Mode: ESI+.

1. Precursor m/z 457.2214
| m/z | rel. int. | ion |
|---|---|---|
| 109.0639 | 22 | C7H9O+ |
| 145.0987 | 37 |  |
| 161.0961 | 22 | C11H13O+ |
| 163.0742 | 18 | C10H11O2+ |
| 175.1115 | 18 | C12H15O+ |
| 175.1461 | 28 |  |
| 177.0536 | 43 | C10H9O3+ |
| 179.0703 | 37 | C10H11O3+ |
| 185.1325 | 24 | C14H17+ |
| 203.1042 | 20 |  |
| 203.1419 | 100 | C14H19O+ |
| 249.1486 | 28 | C15H21O3+ |
| 273.1458 | 22 |  |
| 327.1978 | 35 |  |
| 351.1944 | 20 | C23H27O3+ |
| 355.1933 | 25 |  |
| 361.1830 | 22 |  |
| 379.1901 | 27 | C24H27O4+ |
| 397.2005 | 57 | C24H29O5+ |
| 425.1962 | 82 | C25H29O6+ |
| 426.2005 | 32 |  |
| 457.2274 | 23 |  |
-> Tentative composition C26H33O7+. Retention time: 4.2 min.
Candidates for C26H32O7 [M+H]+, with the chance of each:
Berkeleydione, C=C1C2(C)CC3C(C)=C4CC(=O)OC(C)(C)C4=CCC3(C)C1(C(=O)OC)C(=O)C(C)(O)C2=O (19%)
Dhilirolide F, C=C1C2(C)CC3C(C)=C4CC(=O)OC(C)(C)C4=CCC3(C)C1(C(=O)OC)C(O)(C(C)=O)C2=O (5%)
none of these (76%)

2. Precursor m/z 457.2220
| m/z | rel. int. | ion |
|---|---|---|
| 151.0386 | 23 | C8H7O3+ |
| 173.1313 | 7 | C13H17+ |
| 187.1122 | 8 |  |
| 229.1585 | 7 | C16H21O+ |
| 273.1472 | 16 | C17H21O3+ |
| 275.1631 | 11 | C17H23O3+ |
| 313.1810 | 17 |  |
| 323.2009 | 17 |  |
| 333.1870 | 8 |  |
| 351.1953 | 29 | C23H27O3+ |
| 352.1971 | 6 |  |
| 353.2108 | 7 | C23H29O3+ |
| 361.1828 | 10 |  |
| 369.2076 | 13 |  |
| 379.1898 | 20 | C24H27O4+ |
| 381.2033 | 7 | C24H29O4+ |
| 397.2009 | 100 | C24H29O5+ |
| 398.2061 | 21 |  |
| 399.2100 | 6 |  |
| 425.1978 | 47 |  |
| 426.1971 | 16 |  |
| 457.2217 | 13 | C26H33O7+ (precursor) |
-> Ion C26H33O7+, likely [M+H]+ of C26H32O7; structure open. Retention time: 4.3 min.
Candidates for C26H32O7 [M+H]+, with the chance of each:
Berkeleydione, C=C1C2(C)CC3C(C)=C4CC(=O)OC(C)(C)C4=CCC3(C)C1(C(=O)OC)C(=O)C(C)(O)C2=O (38%)
Dhilirolide F, C=C1C2(C)CC3C(C)=C4CC(=O)OC(C)(C)C4=CCC3(C)C1(C(=O)OC)C(O)(C(C)=O)C2=O (8%)
none of these (54%)

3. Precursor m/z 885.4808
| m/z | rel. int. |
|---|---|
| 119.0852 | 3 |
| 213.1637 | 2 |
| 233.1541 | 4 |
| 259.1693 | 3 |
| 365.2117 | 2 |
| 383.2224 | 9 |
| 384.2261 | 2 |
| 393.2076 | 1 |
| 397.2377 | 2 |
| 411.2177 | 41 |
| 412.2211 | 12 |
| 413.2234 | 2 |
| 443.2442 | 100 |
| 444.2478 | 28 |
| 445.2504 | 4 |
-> Composition C52H69O12+; not identified further. Retention time: 4.3 min.

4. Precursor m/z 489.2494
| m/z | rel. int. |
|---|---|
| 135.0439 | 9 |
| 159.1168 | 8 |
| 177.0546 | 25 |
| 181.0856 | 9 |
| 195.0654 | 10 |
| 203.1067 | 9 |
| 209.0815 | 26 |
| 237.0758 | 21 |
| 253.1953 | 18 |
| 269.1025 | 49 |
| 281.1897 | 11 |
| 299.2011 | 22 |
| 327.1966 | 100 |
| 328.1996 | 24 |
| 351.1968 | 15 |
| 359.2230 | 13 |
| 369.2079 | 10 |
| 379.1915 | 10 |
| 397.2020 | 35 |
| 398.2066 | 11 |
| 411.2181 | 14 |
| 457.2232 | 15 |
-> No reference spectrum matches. No confident formula. Neutral losses: C6H10O5 to 327.1966. Small ions: 159.1168 C12H15+. Retention time: 4.3 min.

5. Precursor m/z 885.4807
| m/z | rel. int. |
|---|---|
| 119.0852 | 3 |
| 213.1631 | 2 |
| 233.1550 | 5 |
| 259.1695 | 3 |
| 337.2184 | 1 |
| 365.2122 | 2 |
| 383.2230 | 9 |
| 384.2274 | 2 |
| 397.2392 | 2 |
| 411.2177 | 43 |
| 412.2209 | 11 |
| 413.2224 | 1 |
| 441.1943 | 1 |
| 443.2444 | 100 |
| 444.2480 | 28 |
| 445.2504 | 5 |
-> Composition C52H69O12+; not identified further. Retention time: 4.4 min.

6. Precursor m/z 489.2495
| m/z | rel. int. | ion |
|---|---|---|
| 120.0800 | 13 | C8H10N+ |
| 123.0809 | 9 |  |
| 177.0557 | 12 | C13H7N+• |
| 203.1058 | 9 | C13H15O2+ |
| 209.0797 | 12 | C11H13O4+ |
| 219.1512 | 14 |  |
| 237.0741 | 11 | C10H11N3O4+• |
| 247.1444 | 11 |  |
| 253.1960 | 8 |  |
| 269.1047 | 18 | C16H15NO3+• |
| 270.1025 | 7 |  |
| 327.1958 | 33 | C24H25N+• |
| 328.1995 | 11 |  |
| 351.1961 | 8 |  |
| 360.1360 | 48 | C26H18NO+ |
| 369.2124 | 7 |  |
| 397.2019 | 14 |  |
| 404.1637 | 100 |  |
| 405.1664 | 15 |  |
| 407.1519 | 8 |  |
| 411.2190 | 8 |  |
| 450.1702 | 14 |  |
-> Tentative composition C28H33N4O4+. Retention time: 4.4 min.

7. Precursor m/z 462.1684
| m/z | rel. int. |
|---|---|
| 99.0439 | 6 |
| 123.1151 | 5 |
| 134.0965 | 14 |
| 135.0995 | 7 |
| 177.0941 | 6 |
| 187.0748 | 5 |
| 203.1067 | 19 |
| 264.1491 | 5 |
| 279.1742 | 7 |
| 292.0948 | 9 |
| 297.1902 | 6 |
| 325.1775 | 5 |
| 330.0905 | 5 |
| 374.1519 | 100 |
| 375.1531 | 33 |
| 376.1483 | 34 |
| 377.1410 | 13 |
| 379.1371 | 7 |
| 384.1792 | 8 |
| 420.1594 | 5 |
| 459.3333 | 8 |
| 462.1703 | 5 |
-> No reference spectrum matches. Tentative formulas, best first: C22H28N3O6S+ (score 0.13, explains 88%). Small ions: 134.0965 C9H12N+, 99.0439 C5H7O2+. Retention time: 4.5 min.

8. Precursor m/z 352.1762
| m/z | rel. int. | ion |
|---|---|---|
| 81.0338 | 13 | C5H5O+ |
| 95.0846 | 23 | C7H11+ |
| 112.0384 | 18 | C5H6NO2+ |
| 114.0909 | 17 | C6H12NO+ |
| 123.0803 | 43 | C8H11O+ |
| 124.0027 | 18 |  |
| 124.0756 | 30 | C7H10NO+ |
| 125.0596 | 22 | C7H9O2+ |
| 140.0336 | 14 | C6H6NO3+ |
| 142.0857 | 13 | C7H12NO2+ |
| 167.0706 | 15 | C9H11O3+ |
| 182.0815 | 9 |  |
| 184.0970 | 52 | C9H14NO3+ |
| 188.0919 | 10 | C8H14NO4+ |
| 192.0651 | 18 | C10H10NO3+ |
| 210.0766 | 90 |  |
| 211.0779 | 11 |  |
| 220.0968 | 23 | C12H14NO3+ |
| 228.0874 | 100 |  |
| 229.0894 | 10 |  |
| 230.1013 | 13 | C10H16NO5+ |
| 306.1699 | 21 | C17H24NO4+ |
-> Ion C18H26NO6+, likely [M+H]+ of C18H25NO6; structure open. Retention time: 4.5 min.
Candidates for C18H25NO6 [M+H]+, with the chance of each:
Demethyl-harzianic acid, CCCC=CC=CC(O)=C1C(=O)NC(CC(O)(C(=O)O)C(C)C)C1=O (49%)
none of these (51%)

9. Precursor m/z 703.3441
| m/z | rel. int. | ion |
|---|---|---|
| 123.0798 | 10 | C8H11O+ |
| 177.0881 | 3 |  |
| 184.0963 | 7 | C9H14NO3+ |
| 207.0988 | 7 |  |
| 210.0761 | 10 | C10H12NO4+ |
| 220.0602 | 8 | C11H10NO4+ |
| 228.0861 | 15 | C10H14NO5+ |
| 238.0710 | 13 | C11H12NO5+ |
| 256.0818 | 20 |  |
| 257.0851 | 3 |  |
| 274.0920 | 9 | C11H16NO7+ |
| 283.1517 | 5 | C15H23O5+ |
| 306.1696 | 30 | C17H24NO4+ |
| 307.1730 | 6 |  |
| 316.1541 | 4 |  |
| 334.1657 | 12 | C21H22N2O2+• |
| 335.2199 | 10 | C20H31O4+ |
| 337.2354 | 11 | C20H33O4+ |
| 352.1755 | 100 | C18H26NO6+ |
| 353.1793 | 21 |  |
| 374.1573 | 8 | C20H24NO6+ |
| 388.1731 | 6 | C21H26NO6+ |
-> Ion C36H51N2O12+, likely [2M+H]+ of C18H25NO6; structure open. This ion alone may not settle the call. Retention time: 4.6 min.

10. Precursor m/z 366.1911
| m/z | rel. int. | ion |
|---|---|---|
| 95.0849 | 6 | C7H11+ |
| 123.0797 | 14 | C8H11O+ |
| 123.1166 | 7 | C9H15+ |
| 138.0181 | 100 | C6H4NO3+ |
| 138.0551 | 7 | C7H8NO2+ |
| 138.0911 | 13 | C8H12NO+ |
| 139.0221 | 8 |  |
| 152.0339 | 61 | C7H6NO3+ |
| 154.0476 | 10 |  |
| 170.0450 | 34 | C7H8NO4+ |
| 198.1125 | 9 | C10H16NO3+ |
| 204.0656 | 19 | C11H10NO3+ |
| 206.0793 | 6 | C11H12NO3+ |
| 222.0758 | 11 | C11H12NO4+ |
| 224.0924 | 25 |  |
| 234.1120 | 21 | C13H16NO3+ |
| 242.1014 | 22 | C11H16NO5+ |
| 248.1296 | 11 |  |
| 278.0851 | 9 |  |
| 292.0970 | 6 |  |
| 310.1085 | 12 |  |
| 320.1849 | 9 | C18H26NO4+ |
-> Tentatively Harzianic acid, CCCC=CC=CC(O)=C1C(=O)C(CC(O)(C(=O)O)C(C)C)N(C)C1=O (C19H27NO6, [M+H]+). Retention time: 4.7 min.
Candidates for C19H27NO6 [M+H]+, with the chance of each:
Harzianic acid, CCCC=CC=CC(O)=C1C(=O)C(CC(O)(C(=O)O)C(C)C)N(C)C1=O (60%)
CCCC=CC=CC(O)=C1C(=O)NC(CC(O)(C(=O)O)C(C)CC)C1=O (in silico) (3%)
none of these (37%)

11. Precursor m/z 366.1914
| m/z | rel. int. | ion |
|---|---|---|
| 95.0855 | 25 | C7H11+ |
| 110.0950 | 15 |  |
| 123.0794 | 62 | C8H11O+ |
| 124.0027 | 45 |  |
| 128.1056 | 21 | C7H14NO+ |
| 138.0180 | 41 | C6H4NO3+ |
| 138.0904 | 48 | C8H12NO+ |
| 139.0756 | 19 | C8H11O2+ |
| 140.0340 | 14 | C6H6NO3+ |
| 178.0868 | 17 |  |
| 181.0842 | 12 | C10H13O3+ |
| 198.1121 | 35 | C10H16NO3+ |
| 206.0814 | 68 |  |
| 220.0966 | 34 | C12H14NO3+ |
| 224.0920 | 98 |  |
| 225.0950 | 14 |  |
| 234.0769 | 29 |  |
| 242.1029 | 100 |  |
| 243.1057 | 15 |  |
| 252.0866 | 23 | C12H14NO5+ |
| 270.0965 | 14 | C12H16NO6+ |
| 320.1847 | 21 | C18H26NO4+ |
-> Ion C19H28NO6+, likely [M+H]+ of C19H27NO6; structure open. Retention time: 4.8 min.
Candidates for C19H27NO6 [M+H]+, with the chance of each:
Harzianic acid, CCCC=CC=CC(O)=C1C(=O)C(CC(O)(C(=O)O)C(C)C)N(C)C1=O (29%)
CCCC=CC=CC(O)=C1C(=O)NC(CC(O)(C(=O)O)C(C)CC)C1=O (in silico) (3%)
none of these (68%)

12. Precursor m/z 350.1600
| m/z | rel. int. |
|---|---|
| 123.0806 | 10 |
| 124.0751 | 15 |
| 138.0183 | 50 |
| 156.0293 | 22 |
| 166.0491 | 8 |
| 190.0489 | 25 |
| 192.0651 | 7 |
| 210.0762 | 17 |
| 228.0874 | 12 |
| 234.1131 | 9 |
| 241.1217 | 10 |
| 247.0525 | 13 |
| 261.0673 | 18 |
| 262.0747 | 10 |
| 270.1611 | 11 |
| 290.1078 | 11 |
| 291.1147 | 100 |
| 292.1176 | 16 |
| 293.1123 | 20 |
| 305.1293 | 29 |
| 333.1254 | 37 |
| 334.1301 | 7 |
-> Tentative composition C18H24NO6+. Much of the strong signal is not assigned to this ion. Retention time: 4.9 min.

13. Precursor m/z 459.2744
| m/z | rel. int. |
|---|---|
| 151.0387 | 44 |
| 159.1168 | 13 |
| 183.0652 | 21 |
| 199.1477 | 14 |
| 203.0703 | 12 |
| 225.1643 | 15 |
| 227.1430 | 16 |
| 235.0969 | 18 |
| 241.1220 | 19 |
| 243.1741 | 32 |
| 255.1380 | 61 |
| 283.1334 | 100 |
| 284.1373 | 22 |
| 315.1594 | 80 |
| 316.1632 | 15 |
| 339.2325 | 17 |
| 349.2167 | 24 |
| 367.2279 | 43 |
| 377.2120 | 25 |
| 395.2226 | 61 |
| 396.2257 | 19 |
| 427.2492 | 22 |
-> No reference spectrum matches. No confident formula. Small ions: 159.1168 C12H15+. Retention time: 5.0 min.

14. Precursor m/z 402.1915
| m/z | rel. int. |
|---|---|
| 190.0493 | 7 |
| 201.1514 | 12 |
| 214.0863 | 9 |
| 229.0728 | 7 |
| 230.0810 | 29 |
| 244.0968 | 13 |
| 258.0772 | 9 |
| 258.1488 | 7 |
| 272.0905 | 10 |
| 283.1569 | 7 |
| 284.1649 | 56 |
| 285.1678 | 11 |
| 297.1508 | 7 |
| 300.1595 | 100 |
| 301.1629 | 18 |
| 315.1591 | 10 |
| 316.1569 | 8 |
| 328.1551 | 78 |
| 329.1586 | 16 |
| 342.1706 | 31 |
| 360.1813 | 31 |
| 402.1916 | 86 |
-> Ion C22H28NO6+, likely [M+H]+ of C22H27NO6; structure open. Retention time: 5.0 min.

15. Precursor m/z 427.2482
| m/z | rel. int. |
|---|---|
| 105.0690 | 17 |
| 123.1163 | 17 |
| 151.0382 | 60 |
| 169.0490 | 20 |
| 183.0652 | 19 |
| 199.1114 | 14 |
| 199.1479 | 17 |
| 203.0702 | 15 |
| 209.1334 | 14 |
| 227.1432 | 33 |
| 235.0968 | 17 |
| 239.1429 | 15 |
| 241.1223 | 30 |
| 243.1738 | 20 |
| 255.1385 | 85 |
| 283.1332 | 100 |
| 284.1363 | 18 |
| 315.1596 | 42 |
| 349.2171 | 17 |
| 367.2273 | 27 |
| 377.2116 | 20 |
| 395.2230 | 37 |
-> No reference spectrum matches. No confident formula. Small ions: 123.1163 C9H15+, 105.0690 C8H9+. Retention time: 5.0 min.

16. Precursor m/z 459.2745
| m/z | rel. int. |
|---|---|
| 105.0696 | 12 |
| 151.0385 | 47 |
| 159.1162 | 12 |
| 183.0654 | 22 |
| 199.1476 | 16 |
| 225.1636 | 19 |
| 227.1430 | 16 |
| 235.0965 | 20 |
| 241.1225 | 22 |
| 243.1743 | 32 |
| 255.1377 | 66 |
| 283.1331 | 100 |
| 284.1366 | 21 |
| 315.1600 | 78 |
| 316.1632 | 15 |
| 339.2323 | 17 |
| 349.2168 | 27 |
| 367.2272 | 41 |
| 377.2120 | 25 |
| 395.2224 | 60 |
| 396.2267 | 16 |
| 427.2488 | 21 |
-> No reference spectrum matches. No confident formula. Small ions: 159.1162 C12H15+, 105.0696 C8H9+. Retention time: 5.0 min.

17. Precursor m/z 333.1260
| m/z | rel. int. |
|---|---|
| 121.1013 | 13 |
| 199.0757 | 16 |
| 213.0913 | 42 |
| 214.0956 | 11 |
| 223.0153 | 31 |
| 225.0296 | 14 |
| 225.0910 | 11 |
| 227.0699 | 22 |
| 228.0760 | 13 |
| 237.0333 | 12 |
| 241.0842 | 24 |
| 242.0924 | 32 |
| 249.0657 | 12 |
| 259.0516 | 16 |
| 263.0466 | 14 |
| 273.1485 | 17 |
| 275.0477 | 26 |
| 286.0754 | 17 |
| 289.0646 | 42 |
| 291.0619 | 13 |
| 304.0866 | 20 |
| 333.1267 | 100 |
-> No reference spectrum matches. No confident formula. Small ions: 121.1013 C9H13+. Retention time: 5.1 min.

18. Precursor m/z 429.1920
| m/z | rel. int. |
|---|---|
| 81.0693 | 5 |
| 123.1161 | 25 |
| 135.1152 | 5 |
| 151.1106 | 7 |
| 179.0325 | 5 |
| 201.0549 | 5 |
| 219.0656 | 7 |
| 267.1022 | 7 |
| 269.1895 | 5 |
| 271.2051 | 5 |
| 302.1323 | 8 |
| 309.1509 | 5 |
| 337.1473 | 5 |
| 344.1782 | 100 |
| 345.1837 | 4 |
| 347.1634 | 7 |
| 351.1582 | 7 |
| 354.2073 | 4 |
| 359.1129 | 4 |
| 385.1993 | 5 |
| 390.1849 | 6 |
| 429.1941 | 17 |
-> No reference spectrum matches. No confident formula. Small ions: 123.1161 C9H15+, 81.0693 C6H9+. Retention time: 5.1 min.

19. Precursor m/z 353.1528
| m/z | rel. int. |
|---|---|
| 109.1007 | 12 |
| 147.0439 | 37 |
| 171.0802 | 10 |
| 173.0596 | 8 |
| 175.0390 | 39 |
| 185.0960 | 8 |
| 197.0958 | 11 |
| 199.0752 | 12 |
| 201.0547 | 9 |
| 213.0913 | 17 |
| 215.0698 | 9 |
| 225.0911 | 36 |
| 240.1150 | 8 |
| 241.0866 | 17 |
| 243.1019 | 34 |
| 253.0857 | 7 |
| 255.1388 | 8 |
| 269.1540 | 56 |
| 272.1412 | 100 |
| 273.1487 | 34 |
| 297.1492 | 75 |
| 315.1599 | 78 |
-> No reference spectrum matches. No confident formula. Small ions: 109.1007 C8H13+. Retention time: 5.2 min.

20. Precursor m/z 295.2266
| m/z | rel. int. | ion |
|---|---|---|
| 79.0539 | 36 | C6H7+ |
| 81.0335 | 92 | C5H5O+ |
| 81.0695 | 58 | C6H9+ |
| 91.0541 | 35 | C7H7+ |
| 93.0692 | 55 | C7H9+ |
| 95.0488 | 59 | C6H7O+ |
| 95.0855 | 35 | C7H11+ |
| 105.0691 | 48 | C8H9+ |
| 107.0851 | 42 | C8H11+ |
| 109.0637 | 21 | C7H9O+ |
| 109.1008 | 26 | C8H13+ |
| 119.0851 | 32 | C9H11+ |
| 121.1002 | 21 | C9H13+ |
| 123.1154 | 20 | C9H15+ |
| 133.1008 | 49 | C10H13+ |
| 135.1156 | 22 | C10H15+ |
| 147.1160 | 38 | C11H15+ |
| 151.1107 | 100 | C10H15O+ |
| 159.0445 | 20 |  |
| 161.1316 | 33 | C12H17+ |
| 165.1270 | 58 | C11H17O+ |
| 277.2158 | 40 | C18H29O2+ |
-> Likely the lipid FA 18:3;O (C18H30O3, [M+H]+). Retention time: 5.2 min.

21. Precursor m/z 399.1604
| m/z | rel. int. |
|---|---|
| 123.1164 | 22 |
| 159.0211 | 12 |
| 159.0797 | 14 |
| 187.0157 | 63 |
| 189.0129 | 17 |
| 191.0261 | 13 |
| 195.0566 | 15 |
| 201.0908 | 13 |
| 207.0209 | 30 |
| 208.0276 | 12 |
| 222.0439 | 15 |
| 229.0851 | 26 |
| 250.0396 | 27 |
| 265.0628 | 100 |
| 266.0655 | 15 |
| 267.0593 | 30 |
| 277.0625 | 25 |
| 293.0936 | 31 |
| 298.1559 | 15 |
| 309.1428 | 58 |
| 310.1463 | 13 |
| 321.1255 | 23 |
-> Likely metal adduct ion. Retention time: 5.3 min.

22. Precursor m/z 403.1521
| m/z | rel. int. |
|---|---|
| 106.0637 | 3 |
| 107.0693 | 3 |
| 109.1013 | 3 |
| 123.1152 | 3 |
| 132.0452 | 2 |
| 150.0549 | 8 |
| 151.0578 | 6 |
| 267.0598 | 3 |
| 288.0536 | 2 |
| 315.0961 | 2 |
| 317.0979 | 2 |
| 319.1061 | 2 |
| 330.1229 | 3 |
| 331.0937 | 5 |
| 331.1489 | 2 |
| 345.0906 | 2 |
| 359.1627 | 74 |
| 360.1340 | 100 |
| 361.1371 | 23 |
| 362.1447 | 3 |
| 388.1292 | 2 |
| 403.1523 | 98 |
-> Tentative composition C23H24NaO5+. This ion alone may not settle the call. Retention time: 5.4 min.

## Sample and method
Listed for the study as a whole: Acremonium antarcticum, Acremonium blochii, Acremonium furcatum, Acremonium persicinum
Mass spectrometer: impact HD
Preparation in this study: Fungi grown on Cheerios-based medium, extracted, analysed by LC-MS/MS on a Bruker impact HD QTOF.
Sample: method: LC-MS/MS, Bruker impact HD; medium: Cheerios-based medium
Data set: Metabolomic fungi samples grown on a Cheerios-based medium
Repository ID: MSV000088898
